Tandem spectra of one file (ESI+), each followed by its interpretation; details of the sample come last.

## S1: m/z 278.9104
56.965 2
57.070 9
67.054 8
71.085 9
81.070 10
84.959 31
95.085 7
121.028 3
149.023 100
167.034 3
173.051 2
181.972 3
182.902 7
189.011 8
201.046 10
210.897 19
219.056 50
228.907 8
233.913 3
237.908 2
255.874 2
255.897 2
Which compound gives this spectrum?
Small ions: 71.085 C5H11+, 67.054 C5H7+, 57.070 C4H9+. It comes off at 5.9 min.

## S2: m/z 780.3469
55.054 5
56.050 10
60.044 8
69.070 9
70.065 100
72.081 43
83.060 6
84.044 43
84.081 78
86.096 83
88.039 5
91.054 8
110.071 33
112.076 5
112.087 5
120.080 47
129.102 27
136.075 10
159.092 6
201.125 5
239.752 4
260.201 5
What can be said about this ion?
Small ions: 159.092 C10H11N2+, 136.075 C8H10NO+, 129.102 C6H13N2O+, 120.080 C8H10N+, 112.087 C5H10N3+, 110.071 C5H8N3+, 91.054 C7H7+, 88.039 C3H6NO2+, 86.096 C5H12N+, 84.081 C5H10N+, 84.044 C4H6NO+, 83.060 C4H7N2+, 72.081 C4H10N+, 70.065 C4H8N+, 69.070 C5H9+, 60.044 C2H6NO+, 56.050 C3H6N+, 55.054 C4H7+. It comes off at 6.0 min.

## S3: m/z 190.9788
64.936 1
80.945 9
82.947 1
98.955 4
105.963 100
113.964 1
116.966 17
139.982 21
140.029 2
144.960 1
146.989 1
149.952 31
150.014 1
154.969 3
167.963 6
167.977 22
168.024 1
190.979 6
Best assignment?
Likely inorganic or metal-containing ion. Confidence 0.80. It comes off at 6.1 min.

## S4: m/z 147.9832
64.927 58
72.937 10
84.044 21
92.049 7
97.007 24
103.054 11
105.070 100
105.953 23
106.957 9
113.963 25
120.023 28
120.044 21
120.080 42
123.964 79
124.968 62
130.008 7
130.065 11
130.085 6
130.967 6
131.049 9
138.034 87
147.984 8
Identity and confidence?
Likely inorganic or metal-containing ion. Confidence 0.80. It comes off at 6.3 min.

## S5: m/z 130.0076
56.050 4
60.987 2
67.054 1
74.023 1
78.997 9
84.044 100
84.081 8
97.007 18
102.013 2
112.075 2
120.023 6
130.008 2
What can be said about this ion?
No confident match or formula. It comes off at 6.4 min.

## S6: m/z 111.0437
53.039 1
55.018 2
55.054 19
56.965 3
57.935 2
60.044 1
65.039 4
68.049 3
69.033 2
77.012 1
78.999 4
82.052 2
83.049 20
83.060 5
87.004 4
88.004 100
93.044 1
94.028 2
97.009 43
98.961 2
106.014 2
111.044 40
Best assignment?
Ion C6H7O2+, likely [M+H]+ of C6H6O2; structure open. Some main peaks are unassigned, so the spectrum may be mixed. It comes off at 6.7 min.

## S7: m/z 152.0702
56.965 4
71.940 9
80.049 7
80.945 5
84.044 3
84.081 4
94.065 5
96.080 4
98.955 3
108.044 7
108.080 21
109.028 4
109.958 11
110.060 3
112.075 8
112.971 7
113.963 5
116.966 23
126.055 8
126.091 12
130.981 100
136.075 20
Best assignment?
The ion is C8H10NO2+. A better scan would help confirm this. Some main peaks are unassigned, so the spectrum may be mixed. It comes off at 6.7 min.

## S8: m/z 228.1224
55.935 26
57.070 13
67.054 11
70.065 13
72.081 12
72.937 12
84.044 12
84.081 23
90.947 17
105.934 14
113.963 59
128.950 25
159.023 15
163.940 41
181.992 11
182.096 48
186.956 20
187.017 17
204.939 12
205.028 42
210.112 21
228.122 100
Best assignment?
Tentative composition C11H18NO4+. The call may need more than this one scan. It comes off at 6.8 min.

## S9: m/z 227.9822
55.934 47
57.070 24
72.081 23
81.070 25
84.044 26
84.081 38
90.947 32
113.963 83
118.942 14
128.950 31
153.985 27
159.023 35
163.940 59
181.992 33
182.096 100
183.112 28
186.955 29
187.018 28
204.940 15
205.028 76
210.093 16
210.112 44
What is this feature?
Reads as iron adduct ion (FeC6H8N2O4+). Confidence 0.84. It comes off at 7.1 min.

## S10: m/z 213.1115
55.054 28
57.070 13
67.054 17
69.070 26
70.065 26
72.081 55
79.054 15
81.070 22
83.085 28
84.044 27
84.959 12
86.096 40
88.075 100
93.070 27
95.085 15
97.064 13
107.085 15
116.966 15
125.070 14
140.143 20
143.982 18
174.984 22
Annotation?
Precursor loses C5H8O4 to 81.070, C6H10O4 to 67.054. Small ions: 107.085 C8H11+, 97.064 C6H9O+, 95.085 C7H11+, 93.070 C7H9+, 88.075 C4H10NO+, 83.085 C6H11+, 81.070 C6H9+, 79.054 C6H7+, 72.081 C4H10N+, 70.065 C4H8N+, 69.070 C5H9+, 67.054 C5H7+, 57.070 C4H9+, 55.054 C4H7+. It comes off at 7.4 min.

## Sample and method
Acquired on: Q Exactive
Study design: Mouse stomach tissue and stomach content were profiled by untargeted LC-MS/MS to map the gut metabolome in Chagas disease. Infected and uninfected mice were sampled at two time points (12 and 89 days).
Sample metadata: run type: blank; method: C8 reverse phase, positive ESI, Q Exactive Plus, ddMS2
Title: Mice GIMap Stomach Positive
